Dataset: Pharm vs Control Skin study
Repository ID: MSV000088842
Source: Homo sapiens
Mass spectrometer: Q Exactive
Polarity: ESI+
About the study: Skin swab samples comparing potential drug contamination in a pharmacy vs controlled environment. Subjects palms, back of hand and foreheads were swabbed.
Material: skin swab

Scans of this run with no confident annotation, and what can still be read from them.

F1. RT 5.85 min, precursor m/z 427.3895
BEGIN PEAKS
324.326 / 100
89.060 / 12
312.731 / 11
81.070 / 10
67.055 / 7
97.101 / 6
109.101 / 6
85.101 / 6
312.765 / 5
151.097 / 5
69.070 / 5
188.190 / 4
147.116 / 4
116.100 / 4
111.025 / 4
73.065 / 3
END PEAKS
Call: Peaks explained: 324.326 C21H42NO+, 97.101 C7H13+, 81.070 C6H9+, 67.055 C5H7+. Tentatively carboxymethyl-dimethyl-[3-(octadecanoylamino)propyl]azanium, CCCCCCCCCCCCCCCCCC(=O)NCCC[N+](C)(C)CC(=O)[O-] or a related isomer (C25H50N2O3, [M+H]+). Class: Carboxylic acids and derivatives. Estimated probability 0.66.
Possible structures for C25H50N2O3 [M+H]+ (probability): carboxymethyl-dimethyl-[3-(octadecanoylamino)propyl]azanium, CCCCCCCCCCCCCCCCCC(=O)NCCC[N+](C)(C)CC(=O)[O-], p=0.66; CC(C)CCCCCCCCCCCCCCC(=O)NCCC[N+](C)(C)CC(=O)[O-], p=0.06; not listed, p=0.28

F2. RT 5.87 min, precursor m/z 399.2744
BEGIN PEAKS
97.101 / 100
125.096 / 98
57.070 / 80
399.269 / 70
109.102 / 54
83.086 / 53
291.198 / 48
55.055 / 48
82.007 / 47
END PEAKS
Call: Fragments: 109.102 C8H13+, 97.101 C7H13+, 57.070 C4H9+. Tentative composition C22H39O6+. Estimated probability 0.68.
Possible structures for C22H38O6 [M+H]+ (probability): CC(=CCCOC1=C(O)C(=O)OC1C(O)CO)CCCC(C)CCCC(C)C, p=0.46; not listed, p=0.54

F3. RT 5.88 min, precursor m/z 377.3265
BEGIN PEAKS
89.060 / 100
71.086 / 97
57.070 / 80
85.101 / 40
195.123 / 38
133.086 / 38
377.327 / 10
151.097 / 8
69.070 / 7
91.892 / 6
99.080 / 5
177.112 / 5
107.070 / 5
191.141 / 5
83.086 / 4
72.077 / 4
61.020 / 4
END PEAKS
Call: Peaks explained: 85.101 C6H13+, 71.086 C5H11+, 57.070 C4H9+. Tentatively 2-[2-[2-(2-tridecoxyethoxy)ethoxy]ethoxy]ethanol, CCCCCCCCCCCCCOCCOCCOCCOCCO or a related isomer (C21H44O5, [M+H]+). Estimated probability 0.58.
Possible structures for C21H44O5 [M+H]+ (probability): 2-[2-[2-(2-tridecoxyethoxy)ethoxy]ethoxy]ethanol, CCCCCCCCCCCCCOCCOCCOCCOCCO, p=0.58; not listed, p=0.42

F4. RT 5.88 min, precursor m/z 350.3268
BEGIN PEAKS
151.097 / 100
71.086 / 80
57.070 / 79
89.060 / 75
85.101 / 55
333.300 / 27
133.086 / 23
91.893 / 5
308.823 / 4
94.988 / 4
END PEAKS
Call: Mass differences fit NH3 to 333.300. Tentatively 2-[2-(2-tridecoxyethoxy)ethoxy]ethanol, CCCCCCCCCCCCCOCCOCCOCCO or a related isomer (C19H40O4, [M+NH4]+). Estimated probability 0.58.
Possible structures for C19H40O4 [M+NH4]+ (probability): 2-[2-(2-tridecoxyethoxy)ethoxy]ethanol, CCCCCCCCCCCCCOCCOCCOCCO, p=0.58; 2-[2-[2-(11-methyldodecoxy)ethoxy]ethoxy]ethanol, CC(C)CCCCCCCCCCOCCOCCOCCO, p=0.07; not listed, p=0.35

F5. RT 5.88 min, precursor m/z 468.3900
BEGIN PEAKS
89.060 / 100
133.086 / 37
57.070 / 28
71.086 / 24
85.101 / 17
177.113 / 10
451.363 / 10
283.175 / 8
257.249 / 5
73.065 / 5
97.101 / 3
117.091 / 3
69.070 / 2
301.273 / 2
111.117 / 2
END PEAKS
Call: Mass differences fit NH3 to 451.363. Assigned ions: 85.101 C6H13+, 71.086 C5H11+, 57.070 C4H9+. Tentatively Hexaethylene glycol monododecyl ether, CCCCCCCCCCCCOCCOCCOCCOCCOCCOCCO or a related isomer (C24H50O7, [M+NH4]+). Estimated probability 0.57.
Possible structures for C24H50O7 [M+NH4]+ (probability): Hexaethylene glycol monododecyl ether, CCCCCCCCCCCCOCCOCCOCCOCCOCCOCCO, p=0.57; not listed, p=0.43

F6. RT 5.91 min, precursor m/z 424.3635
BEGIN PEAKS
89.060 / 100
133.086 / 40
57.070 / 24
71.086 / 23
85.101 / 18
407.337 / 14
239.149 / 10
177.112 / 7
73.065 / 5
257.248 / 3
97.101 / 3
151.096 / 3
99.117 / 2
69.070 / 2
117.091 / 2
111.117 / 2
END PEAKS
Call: Mass differences fit NH3 to 407.337. Tentatively Laureth-5, CCCCCCCCCCCCOCCOCCOCCOCCOCCO or a related isomer (C22H46O6, [M+NH4]+). Estimated probability 0.69.
Possible structures for C22H46O6 [M+NH4]+ (probability): Laureth-5, CCCCCCCCCCCCOCCOCCOCCOCCOCCO, p=0.69; CCCCCC(C)CCCCCOCCOCCOCCOCCOCCO, p=0.07; CCCCCCCCC(C)CCOCCOCCOCCOCCOCCO, p=0.06; CCCCCCC(C)CCCCOCCOCCOCCOCCOCCO, p=0.03; not listed, p=0.15

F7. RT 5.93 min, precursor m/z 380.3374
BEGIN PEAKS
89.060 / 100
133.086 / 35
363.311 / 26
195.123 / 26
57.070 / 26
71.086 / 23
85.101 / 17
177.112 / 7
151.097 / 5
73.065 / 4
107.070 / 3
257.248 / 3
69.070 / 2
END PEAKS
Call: Mass differences fit NH3 to 363.311. Assigned ions: 363.311 C20H43O5+, 195.123 C8H19O5+, 71.086 C5H11+, 57.070 C4H9+. Likely 3,6,9,12-Tetraoxatetracosan-1-ol, CCCCCCCCCCCCOCCOCCOCCOCCO or a close isomer (C20H42O5, [M+NH4]+). Class: Organooxygen compounds. Estimated probability 0.80.
Possible structures for C20H42O5 [M+NH4]+ (probability): 3,6,9,12-Tetraoxatetracosan-1-ol, CCCCCCCCCCCCOCCOCCOCCOCCO, p=0.80; 2-[2-[2-[2-(5-methylundecoxy)ethoxy]ethoxy]ethoxy]ethanol, CCCCCCC(C)CCCCOCCOCCOCCOCCO, p=0.05; not listed, p=0.15

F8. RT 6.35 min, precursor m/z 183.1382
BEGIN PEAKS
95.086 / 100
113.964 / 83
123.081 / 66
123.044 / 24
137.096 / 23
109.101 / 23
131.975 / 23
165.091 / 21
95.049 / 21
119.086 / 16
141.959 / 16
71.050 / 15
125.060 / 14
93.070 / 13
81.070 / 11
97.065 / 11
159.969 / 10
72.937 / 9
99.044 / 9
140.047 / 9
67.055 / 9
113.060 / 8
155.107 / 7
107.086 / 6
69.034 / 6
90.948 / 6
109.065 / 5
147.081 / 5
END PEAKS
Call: Mass differences fit C2H6O to 137.096. Ion C11H19O2+, likely [M+H]+ of C11H18O2; structure open. Estimated probability 0.75.

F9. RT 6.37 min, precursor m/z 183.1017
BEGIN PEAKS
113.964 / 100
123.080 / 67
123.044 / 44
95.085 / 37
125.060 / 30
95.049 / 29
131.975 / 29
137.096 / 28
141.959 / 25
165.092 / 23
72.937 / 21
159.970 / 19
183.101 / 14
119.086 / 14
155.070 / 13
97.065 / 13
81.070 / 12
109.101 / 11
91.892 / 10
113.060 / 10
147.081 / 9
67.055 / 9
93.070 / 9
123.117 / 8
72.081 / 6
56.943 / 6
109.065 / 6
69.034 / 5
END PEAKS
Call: Mass differences fit H2O to 165.092, C2H4 to 155.070, CH2O2 to 137.096, CH2O2 + H2O to 119.086. Main product ions: 123.044 C7H7O2+, 95.085 C7H11+. Ion C10H15O3+, likely [M+H]+ of C10H14O3; structure open. Estimated probability 0.80.

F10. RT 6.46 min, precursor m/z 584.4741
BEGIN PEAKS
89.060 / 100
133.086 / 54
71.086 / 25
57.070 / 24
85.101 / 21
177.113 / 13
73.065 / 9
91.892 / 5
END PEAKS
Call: Fragments: 133.086 C6H13O3+, 89.060 C4H9O2+, 71.086 C5H11+, 57.070 C4H9+. Tentatively CCCCCCCCCCCCCCOCCOCCOCCOCCOCCOCCOCCOCCO or a related isomer (C30H62O9, [M+NH4]+). Class: Organooxygen compounds. Estimated probability 0.61.
Possible structures for C30H62O9 [M+NH4]+ (probability): CCCCCCCCCCCCCCOCCOCCOCCOCCOCCOCCOCCOCCO, p=0.61; not listed, p=0.39

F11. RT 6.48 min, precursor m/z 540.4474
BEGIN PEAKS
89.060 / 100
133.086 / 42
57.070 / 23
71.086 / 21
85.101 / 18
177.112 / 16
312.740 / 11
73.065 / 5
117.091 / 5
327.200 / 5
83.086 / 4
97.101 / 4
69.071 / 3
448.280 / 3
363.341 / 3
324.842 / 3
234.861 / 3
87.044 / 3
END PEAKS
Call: Tentatively CCCCCCCCCCCCCCOCCOCCOCCOCCOCCOCCOCCO or a related isomer (C28H58O8, [M+NH4]+). Estimated probability 0.52.
Possible structures for C28H58O8 [M+NH4]+ (probability): CCCCCCCCCCCCCCOCCOCCOCCOCCOCCOCCOCCO, p=0.41; not listed, p=0.59

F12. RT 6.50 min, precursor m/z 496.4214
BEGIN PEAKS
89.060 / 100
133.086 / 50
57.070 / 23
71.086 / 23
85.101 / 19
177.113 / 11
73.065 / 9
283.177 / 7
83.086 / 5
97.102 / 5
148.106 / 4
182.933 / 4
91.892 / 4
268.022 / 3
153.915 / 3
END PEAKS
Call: Fragments: 85.101 C6H13+, 73.065 C4H9O+, 71.086 C5H11+, 57.070 C4H9+. Tentatively 3,6,9,12,15,18-Hexaoxadotriacontan-1-ol, CCCCCCCCCCCCCCOCCOCCOCCOCCOCCOCCO or a related isomer (C26H54O7, [M+NH4]+). Class: Organooxygen compounds. Estimated probability 0.59.
Possible structures for C26H54O7 [M+NH4]+ (probability): 3,6,9,12,15,18-Hexaoxadotriacontan-1-ol, CCCCCCCCCCCCCCOCCOCCOCCOCCOCCOCCO, p=0.59; not listed, p=0.41

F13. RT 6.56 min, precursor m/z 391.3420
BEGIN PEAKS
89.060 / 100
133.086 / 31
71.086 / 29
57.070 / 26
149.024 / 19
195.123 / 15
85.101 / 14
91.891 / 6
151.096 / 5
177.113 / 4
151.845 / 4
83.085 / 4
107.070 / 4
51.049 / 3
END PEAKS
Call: Assigned ions: 195.123 C8H19O5+, 85.101 C6H13+, 71.086 C5H11+, 57.070 C4H9+. Tentatively 2-[2-[2-(2-tetradecoxyethoxy)ethoxy]ethoxy]ethanol, CCCCCCCCCCCCCCOCCOCCOCCOCCO or a related isomer (C22H46O5, [M+H]+). Class: Organooxygen compounds. Estimated probability 0.65.
Possible structures for C22H46O5 [M+H]+ (probability): 2-[2-[2-(2-tetradecoxyethoxy)ethoxy]ethoxy]ethanol, CCCCCCCCCCCCCCOCCOCCOCCOCCO, p=0.65; not listed, p=0.35

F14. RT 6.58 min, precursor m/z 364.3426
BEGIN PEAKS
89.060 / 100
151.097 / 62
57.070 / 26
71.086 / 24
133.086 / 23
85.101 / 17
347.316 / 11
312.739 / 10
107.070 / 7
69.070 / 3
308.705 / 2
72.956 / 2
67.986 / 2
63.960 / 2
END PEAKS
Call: Mass differences fit NH3 to 347.316. Fragment formulas: 151.097 C6H15O4+, 85.101 C6H13+, 71.086 C5H11+, 57.070 C4H9+. Tentatively 2-[2-(2-tetradecoxyethoxy)ethoxy]ethanol, CCCCCCCCCCCCCCOCCOCCOCCO or a related isomer (C20H42O4, [M+NH4]+). Estimated probability 0.53.
Possible structures for C20H42O4 [M+NH4]+ (probability): 2-[2-(2-tetradecoxyethoxy)ethoxy]ethanol, CCCCCCCCCCCCCCOCCOCCOCCO, p=0.35; not listed, p=0.65

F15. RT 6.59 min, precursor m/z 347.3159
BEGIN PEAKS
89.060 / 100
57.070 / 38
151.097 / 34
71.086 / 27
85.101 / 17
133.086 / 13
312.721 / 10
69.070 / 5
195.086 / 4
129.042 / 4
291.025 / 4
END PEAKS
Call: Tentatively 2-[2-(2-tetradecoxyethoxy)ethoxy]ethanol, CCCCCCCCCCCCCCOCCOCCOCCO or a related isomer (C20H42O4, [M+H]+). Estimated probability 0.52.
Possible structures for C20H42O4 [M+H]+ (probability): 2-[2-(2-tetradecoxyethoxy)ethoxy]ethanol, CCCCCCCCCCCCCCOCCOCCOCCO, p=0.41; not listed, p=0.59

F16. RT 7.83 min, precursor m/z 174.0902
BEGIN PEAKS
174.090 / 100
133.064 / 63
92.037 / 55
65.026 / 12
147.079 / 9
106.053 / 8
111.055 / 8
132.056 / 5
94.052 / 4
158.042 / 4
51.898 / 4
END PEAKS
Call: Mass differences fit HCN to 147.079. Small ions: 132.056 C7H6N3+.

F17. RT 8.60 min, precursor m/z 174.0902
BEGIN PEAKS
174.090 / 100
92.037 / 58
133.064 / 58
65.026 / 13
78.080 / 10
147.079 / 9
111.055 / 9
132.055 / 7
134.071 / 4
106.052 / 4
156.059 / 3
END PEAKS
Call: Mass differences fit HCN to 147.079. Small ions: 132.055 C7H6N3+.

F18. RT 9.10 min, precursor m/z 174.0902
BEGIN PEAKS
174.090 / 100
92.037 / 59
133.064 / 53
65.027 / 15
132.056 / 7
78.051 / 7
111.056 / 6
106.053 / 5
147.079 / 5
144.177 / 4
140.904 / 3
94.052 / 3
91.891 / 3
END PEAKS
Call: Small ions: 132.056 C7H6N3+.

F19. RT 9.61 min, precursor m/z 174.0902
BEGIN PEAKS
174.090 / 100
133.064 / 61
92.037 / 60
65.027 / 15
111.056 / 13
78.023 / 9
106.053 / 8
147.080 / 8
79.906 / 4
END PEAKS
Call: Mass differences fit HCN to 147.080.
